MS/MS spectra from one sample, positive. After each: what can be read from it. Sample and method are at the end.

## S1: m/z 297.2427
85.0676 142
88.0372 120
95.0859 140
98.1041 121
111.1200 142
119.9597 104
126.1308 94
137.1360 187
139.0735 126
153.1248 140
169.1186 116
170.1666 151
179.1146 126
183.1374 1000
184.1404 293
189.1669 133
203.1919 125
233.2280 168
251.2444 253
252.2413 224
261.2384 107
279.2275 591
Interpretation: C18H33O3+; most likely C18H32O3 as [M+H]+. No structure assigned. Much of the strong signal is not assigned to this ion. Eluted at 6.3 min.

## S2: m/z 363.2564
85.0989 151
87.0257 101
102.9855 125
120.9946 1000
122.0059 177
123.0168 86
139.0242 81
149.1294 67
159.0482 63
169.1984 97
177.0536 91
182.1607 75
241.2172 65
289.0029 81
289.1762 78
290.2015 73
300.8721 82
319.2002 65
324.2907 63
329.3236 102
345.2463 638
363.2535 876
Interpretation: Ion formula probably C19H39O4S+. (p = 0.57). Eluted at 6.3 min.
Structure candidates for C19H38O4S [M+H]+, most likely first: 2,3-dihydroxypropyl 2-tetradecylsulfanylacetate, CCCCCCCCCCCCCCSCC(=O)OCC(O)CO 0.13 | 3-hexadecylsulfonylpropanoic acid, CCCCCCCCCCCCCCCCS(=O)(=O)CCC(=O)O 0.11 | 1,3-dihydroxypropan-2-yl 2-tetradecylsulfanylacetate, CCCCCCCCCCCCCCSCC(=O)OC(CO)CO 0.04 | none of these 0.72
Assigned peaks: 363.2535 precursor | 345.2463 C19H37O3S+ loss of H2O | 241.2172 C15H29O2+ | 159.0482 C7H11O2S+ | 120.9946 C3H5O3S+ | 102.9855 C3H3O2S+ | 87.0257 C4H7S+

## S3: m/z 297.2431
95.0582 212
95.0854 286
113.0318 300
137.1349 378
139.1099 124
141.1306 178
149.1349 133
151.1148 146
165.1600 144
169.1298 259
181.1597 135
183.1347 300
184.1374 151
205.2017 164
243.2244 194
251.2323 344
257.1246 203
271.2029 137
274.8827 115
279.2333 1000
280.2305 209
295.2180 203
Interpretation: C18H33O3+; most likely C18H32O3 as [M+H]+. No structure assigned. Much of the strong signal is not assigned to this ion. Eluted at 6.3 min.

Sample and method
Organism or sample type: Homo sapiens
Acquired on: maXis
Clinical group: healthy, caries free
Material: saliva
Dentition stage: Primary
Extract: methanol-water (4:1)
Method: C18 reverse phase, ESI positive, maXis
Data set: Children Saliva
Keywords: Saliva Childhood Caries Health
